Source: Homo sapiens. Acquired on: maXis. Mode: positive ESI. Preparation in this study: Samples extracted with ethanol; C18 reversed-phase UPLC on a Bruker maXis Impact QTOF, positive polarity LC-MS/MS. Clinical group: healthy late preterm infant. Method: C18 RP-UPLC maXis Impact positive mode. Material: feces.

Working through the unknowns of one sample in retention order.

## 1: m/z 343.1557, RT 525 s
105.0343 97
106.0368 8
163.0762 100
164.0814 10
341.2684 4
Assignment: [M+H]+ of C20H22O5; best candidate, uncertain: Di(propylene glycol) dibenzoate, CC(COCC(C)OC(=O)c1ccccc1)OC(=O)c1ccccc1.
Structure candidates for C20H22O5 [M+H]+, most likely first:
  Di(propylene glycol) dibenzoate, CC(COCC(C)OC(=O)c1ccccc1)OC(=O)c1ccccc1: 61%
  2-(2-benzoyloxypropoxy)propyl benzoate, CC(COC(=O)c1ccccc1)OCC(C)OC(=O)c1ccccc1: 11%
  3-(3-benzoyloxypropoxy)propyl benzoate, O=C(OCCCOCCCOC(=O)c1ccccc1)c1ccccc1: 10%
  2-(1-benzoyloxypropan-2-yloxy)propyl benzoate, CC(COC(=O)c1ccccc1)OC(C)COC(=O)c1ccccc1: 9%
  none of these: 9%
Annotated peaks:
  m/z 163.0762 C10H11O2+
  m/z 105.0343 C7H5O+

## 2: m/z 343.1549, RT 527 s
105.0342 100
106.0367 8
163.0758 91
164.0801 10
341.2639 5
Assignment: [M+H]+ of C20H22O5; best candidate, uncertain: Di(propylene glycol) dibenzoate, CC(COCC(C)OC(=O)c1ccccc1)OC(=O)c1ccccc1. Class: Benzene and substituted derivatives.
Structure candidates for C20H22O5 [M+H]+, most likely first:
  Di(propylene glycol) dibenzoate, CC(COCC(C)OC(=O)c1ccccc1)OC(=O)c1ccccc1: 61%
  2-(2-benzoyloxypropoxy)propyl benzoate, CC(COC(=O)c1ccccc1)OCC(C)OC(=O)c1ccccc1: 11%
  3-(3-benzoyloxypropoxy)propyl benzoate, O=C(OCCCOCCCOC(=O)c1ccccc1)c1ccccc1: 10%
  2-(1-benzoyloxypropan-2-yloxy)propyl benzoate, CC(COC(=O)c1ccccc1)OC(C)COC(=O)c1ccccc1: 9%
  none of these: 9%
Annotated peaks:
  m/z 163.0758 C10H11O2+
  m/z 105.0342 C7H5O+

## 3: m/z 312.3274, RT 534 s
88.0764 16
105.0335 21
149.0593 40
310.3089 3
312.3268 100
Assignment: The ion is C20H42NO+. This scan alone may not settle the call.

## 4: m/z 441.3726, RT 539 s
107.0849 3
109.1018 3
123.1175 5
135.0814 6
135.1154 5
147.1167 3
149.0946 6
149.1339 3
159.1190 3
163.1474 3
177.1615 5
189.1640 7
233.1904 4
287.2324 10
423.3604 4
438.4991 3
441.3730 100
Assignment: Likely formula C30H48O2 ([M+H]+, ion C30H49O2+).
Structure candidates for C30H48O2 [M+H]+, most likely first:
  11-oxo-alpha-amyrin, CC1CCC2(C)CCC3(C)C(=CC(=O)C4C5(C)CCC(O)C(C)(C)C5CCC43C)C2C1C: 30%
  Betulinaldehyde, C=C(C)C1CCC2(C=O)CCC3(C)C(CCC4C5(C)CCC(O)C(C)(C)C5CCC43C)C12: 5%
  11-oxo-beta-amyrin, CC1(C)CCC2(C)CCC3(C)C(=CC(=O)C4C5(C)CCC(O)C(C)(C)C5CCC43C)C2C1: 5%
  none of these: 60%
Annotated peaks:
  m/z 441.3730 precursor
  m/z 423.3604 C30H47O+ (loss of H2O)
  m/z 233.1904 C16H25O+
  m/z 189.1640 C14H21+
  m/z 163.1474 C12H19+
  m/z 159.1190 C12H15+
  m/z 149.1339 C11H17+
  m/z 147.1167 C11H15+
  m/z 135.0814 C9H11O+
  m/z 123.1175 C9H15+
  m/z 109.1018 C8H13+
  m/z 107.0849 C8H11+

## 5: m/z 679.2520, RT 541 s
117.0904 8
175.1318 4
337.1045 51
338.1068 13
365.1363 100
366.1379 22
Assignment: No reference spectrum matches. Candidate ion formulas, none certain: C40H39O10+, score 0.18.

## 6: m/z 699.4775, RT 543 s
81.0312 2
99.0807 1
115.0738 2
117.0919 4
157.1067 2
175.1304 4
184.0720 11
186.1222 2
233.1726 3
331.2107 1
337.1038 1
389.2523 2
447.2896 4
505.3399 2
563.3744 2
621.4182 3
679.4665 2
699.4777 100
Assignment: Tentative composition C38H69NO8P+. The selected precursor is its M+1 isotope peak.

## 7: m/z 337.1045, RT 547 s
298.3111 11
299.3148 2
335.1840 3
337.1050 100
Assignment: Tentative composition C18H18NaO5+. This scan alone may not settle the call.

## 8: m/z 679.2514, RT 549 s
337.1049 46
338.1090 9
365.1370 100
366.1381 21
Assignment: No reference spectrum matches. Candidate ion formulas, none certain: C40H39O10+, score 0.15.

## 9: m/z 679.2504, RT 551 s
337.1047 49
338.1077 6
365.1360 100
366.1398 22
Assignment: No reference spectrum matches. Candidate ion formulas, none certain: C29H43O18+, score 0.09.

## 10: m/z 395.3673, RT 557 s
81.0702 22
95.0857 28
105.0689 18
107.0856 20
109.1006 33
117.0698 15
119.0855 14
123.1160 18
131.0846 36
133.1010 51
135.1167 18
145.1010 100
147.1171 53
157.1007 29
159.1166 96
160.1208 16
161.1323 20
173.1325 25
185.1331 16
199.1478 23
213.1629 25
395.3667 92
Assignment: Likely formula C29H50O2 ([M+H-2H2O]+, ion C29H47+). Class: Steroids and steroid derivatives.
Annotated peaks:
  m/z 395.3667 precursor
  m/z 213.1629 C16H21+
  m/z 199.1478 C15H19+
  m/z 185.1331 C14H17+
  m/z 173.1325 C13H17+
  m/z 161.1323 C12H17+
  m/z 159.1166 C12H15+
  m/z 157.1007 C12H13+
  m/z 147.1171 C11H15+
  m/z 145.1010 C11H13+
  m/z 135.1167 C10H15+
  m/z 133.1010 C10H13+
  m/z 131.0846 C10H11+
  m/z 123.1160 C9H15+
  m/z 119.0855 C9H11+
  m/z 117.0698 C9H9+
  m/z 109.1006 C8H13+
  m/z 107.0856 C8H11+
  m/z 105.0689 C8H9+
  m/z 95.0857 C7H11+
  m/z 81.0702 C6H9+

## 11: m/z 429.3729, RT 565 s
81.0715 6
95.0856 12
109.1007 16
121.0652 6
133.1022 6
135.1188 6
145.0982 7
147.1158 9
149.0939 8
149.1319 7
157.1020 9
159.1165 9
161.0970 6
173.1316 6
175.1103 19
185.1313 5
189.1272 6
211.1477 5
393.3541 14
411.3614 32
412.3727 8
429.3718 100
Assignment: Likely formula C29H48O2 ([M+H]+, ion C29H49O2+). Class: Steroids and steroid derivatives.
Structure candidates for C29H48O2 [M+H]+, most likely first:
  CCC(CCC(C)C1CCC2C3C(=O)C=C4CC(O)CCC4(C)C3CCC12C)C(C)C: 15%
  6alpha-hydroxystigmast-4-en-3-one, CCC(CCC(C)C1CCC2C3CC(O)C4=CC(=O)CCC4(C)C3CCC12C)C(C)C: 6%
  CCC(CCC(C)C1CCC2C3C(C=O)=C4CC(O)CCC4(C)C3CCC12C)C(C)C: 4%
  none of these: 75%
Annotated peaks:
  m/z 429.3718 precursor
  m/z 411.3614 C29H47O+ (loss of H2O)
  m/z 393.3541 C29H45+ (loss of 2 H2O)
  m/z 211.1477 C16H19+
  m/z 189.1272 C13H17O+
  m/z 185.1313 C14H17+
  m/z 173.1316 C13H17+
  m/z 161.0970 C11H13O+
  m/z 159.1165 C12H15+
  m/z 157.1020 C12H13+
  m/z 149.1319 C11H17+
  m/z 147.1158 C11H15+
  m/z 135.1188 C10H15+
  m/z 133.1022 C10H13+
  m/z 121.0652 C8H9O+
  m/z 109.1007 C8H13+
  m/z 95.0856 C7H11+
  m/z 81.0715 C6H9+

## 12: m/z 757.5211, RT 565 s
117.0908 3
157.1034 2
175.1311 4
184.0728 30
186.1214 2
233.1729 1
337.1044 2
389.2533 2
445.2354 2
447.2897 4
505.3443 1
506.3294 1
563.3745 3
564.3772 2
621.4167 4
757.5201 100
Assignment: Tentative composition C42H75N2NaO6P+. Another ion of the same compound would help confirm this.
Annotated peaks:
  m/z 757.5201 precursor
  m/z 157.1034 C12H13+
  m/z 117.0908 C6H13O2+

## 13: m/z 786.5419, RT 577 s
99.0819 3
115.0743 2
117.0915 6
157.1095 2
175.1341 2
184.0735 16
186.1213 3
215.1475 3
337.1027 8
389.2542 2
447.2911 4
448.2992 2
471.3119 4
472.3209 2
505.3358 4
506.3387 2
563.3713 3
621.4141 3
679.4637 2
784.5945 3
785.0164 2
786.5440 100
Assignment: Tentative composition C44H78NNaO7P+. Another ion of the same compound would help confirm this.
Annotated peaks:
  m/z 786.5440 precursor
  m/z 175.1341 C9H19O3+
  m/z 117.0915 C6H13O2+
  m/z 115.0743 C6H11O2+
  m/z 99.0819 C6H11O+

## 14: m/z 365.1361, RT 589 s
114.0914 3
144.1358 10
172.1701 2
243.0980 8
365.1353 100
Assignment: Tentative composition C20H22NaO5+. This scan alone may not settle the call.

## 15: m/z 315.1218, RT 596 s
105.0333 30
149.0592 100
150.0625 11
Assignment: [M+H]+ of C18H18O5, probably Diethylene glycol dibenzoate, O=C(OCCOCCOC(=O)c1ccccc1)c1ccccc1. This scan alone may not settle the call.
Structure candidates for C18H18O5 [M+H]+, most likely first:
  Diethylene glycol dibenzoate, O=C(OCCOCCOC(=O)c1ccccc1)c1ccccc1: 83%
  none of these: 17%
Annotated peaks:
  m/z 149.0592 C9H9O2+ (*CCOC(=O)c1ccccc1)
  m/z 105.0333 C7H5O+ benzoyl
